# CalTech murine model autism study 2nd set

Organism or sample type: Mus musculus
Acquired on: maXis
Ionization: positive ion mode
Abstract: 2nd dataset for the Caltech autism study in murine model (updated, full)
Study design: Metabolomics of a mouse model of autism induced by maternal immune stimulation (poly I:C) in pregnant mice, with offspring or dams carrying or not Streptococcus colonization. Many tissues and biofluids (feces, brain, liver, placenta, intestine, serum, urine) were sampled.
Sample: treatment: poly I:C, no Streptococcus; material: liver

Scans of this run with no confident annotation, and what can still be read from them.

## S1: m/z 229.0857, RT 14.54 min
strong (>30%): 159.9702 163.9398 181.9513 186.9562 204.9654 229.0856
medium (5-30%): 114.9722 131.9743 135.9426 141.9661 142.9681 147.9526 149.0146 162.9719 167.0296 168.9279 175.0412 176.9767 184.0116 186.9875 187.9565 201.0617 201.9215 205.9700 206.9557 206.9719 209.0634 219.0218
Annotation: Ion formula probably C14H13O3+. This scan alone may not settle the call. Some main peaks are unassigned, so the spectrum may be mixed.

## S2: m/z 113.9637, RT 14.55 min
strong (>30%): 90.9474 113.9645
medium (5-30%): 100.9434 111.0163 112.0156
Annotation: Reads as iron adduct ion (FeC2H4NO+). This scan alone may not settle the call. Confidence 0.89.

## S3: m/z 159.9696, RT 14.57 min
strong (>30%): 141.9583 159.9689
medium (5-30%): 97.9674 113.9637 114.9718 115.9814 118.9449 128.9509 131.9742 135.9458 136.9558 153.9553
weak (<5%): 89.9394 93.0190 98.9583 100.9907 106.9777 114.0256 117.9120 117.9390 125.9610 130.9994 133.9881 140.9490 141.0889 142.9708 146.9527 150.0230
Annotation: Reads as inorganic or metal-containing ion. Confidence 0.80.

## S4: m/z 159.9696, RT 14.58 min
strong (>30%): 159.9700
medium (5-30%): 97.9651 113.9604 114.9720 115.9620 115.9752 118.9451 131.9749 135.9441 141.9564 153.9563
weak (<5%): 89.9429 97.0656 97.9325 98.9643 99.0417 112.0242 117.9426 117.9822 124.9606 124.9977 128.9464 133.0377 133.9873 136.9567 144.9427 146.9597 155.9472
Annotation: Reads as inorganic or metal-containing ion. Confidence 0.80.

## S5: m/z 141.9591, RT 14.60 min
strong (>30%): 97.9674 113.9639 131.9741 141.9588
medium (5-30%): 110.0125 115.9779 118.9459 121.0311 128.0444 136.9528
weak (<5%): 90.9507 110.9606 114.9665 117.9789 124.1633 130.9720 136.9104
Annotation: Reads as inorganic or metal-containing ion. Confidence 0.80.

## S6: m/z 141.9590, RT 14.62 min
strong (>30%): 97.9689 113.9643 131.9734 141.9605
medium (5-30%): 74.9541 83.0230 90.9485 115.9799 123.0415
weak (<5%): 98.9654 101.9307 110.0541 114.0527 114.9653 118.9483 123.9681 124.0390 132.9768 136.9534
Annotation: Reads as inorganic or metal-containing ion. Confidence 0.80.

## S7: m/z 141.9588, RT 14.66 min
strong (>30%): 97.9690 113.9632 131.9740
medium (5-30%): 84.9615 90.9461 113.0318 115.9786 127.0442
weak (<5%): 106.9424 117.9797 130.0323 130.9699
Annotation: Reads as inorganic or metal-containing ion. Confidence 0.80.

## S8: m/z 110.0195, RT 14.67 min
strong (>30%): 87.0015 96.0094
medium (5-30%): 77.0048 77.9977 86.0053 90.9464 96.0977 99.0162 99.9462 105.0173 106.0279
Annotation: Reads as magnesium adduct ion (MgC2H7O2Na+). This scan alone may not settle the call. Confidence 0.79.

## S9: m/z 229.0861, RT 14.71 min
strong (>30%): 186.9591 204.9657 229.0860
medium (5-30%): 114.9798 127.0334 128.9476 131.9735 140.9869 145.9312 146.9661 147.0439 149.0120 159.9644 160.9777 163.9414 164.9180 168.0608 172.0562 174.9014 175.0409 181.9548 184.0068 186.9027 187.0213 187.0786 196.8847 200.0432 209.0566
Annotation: Ion formula probably C14H13O3+. Some main peaks are unassigned, so the spectrum may be mixed.

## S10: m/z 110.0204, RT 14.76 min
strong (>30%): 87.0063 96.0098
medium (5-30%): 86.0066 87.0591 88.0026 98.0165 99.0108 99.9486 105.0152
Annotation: Reads as magnesium adduct ion (MgC2H4N3O+). This scan alone may not settle the call. Confidence 0.88.

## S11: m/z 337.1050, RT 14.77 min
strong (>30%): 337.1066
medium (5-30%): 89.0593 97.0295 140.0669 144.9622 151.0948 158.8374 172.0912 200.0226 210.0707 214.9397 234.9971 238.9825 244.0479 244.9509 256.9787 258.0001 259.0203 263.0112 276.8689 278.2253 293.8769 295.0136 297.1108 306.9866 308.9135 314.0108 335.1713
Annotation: Ion formula probably C18H18NaO5+. Another ion of the same compound would help confirm this.

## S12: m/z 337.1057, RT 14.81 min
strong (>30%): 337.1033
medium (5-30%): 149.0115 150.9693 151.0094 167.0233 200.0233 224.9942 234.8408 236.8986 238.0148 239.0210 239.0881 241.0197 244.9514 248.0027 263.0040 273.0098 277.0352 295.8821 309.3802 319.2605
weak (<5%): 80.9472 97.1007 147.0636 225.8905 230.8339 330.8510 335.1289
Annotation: Ion formula probably C18H18NaO5+. Another ion of the same compound would help confirm this.

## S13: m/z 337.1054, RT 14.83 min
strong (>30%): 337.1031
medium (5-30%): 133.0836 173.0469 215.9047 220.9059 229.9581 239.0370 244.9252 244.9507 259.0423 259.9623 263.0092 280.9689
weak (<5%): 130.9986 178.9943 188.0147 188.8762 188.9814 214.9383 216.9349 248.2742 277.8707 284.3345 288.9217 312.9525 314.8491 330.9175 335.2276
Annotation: Ion formula probably C18H18NaO5+. Another ion of the same compound would help confirm this.

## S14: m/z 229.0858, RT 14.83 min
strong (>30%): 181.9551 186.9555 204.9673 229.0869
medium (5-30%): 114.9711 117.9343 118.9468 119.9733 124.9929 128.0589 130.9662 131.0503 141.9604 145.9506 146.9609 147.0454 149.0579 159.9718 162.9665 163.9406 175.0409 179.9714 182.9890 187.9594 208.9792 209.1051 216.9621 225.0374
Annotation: Ion formula probably C14H13O3+. This scan alone may not settle the call. Some main peaks are unassigned, so the spectrum may be mixed.

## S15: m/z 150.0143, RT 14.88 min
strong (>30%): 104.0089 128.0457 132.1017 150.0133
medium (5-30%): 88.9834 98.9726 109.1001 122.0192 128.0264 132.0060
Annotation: Losses from the precursor: CO to 122.0192, CH2O2 to 104.0089. Formula: undetermined. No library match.
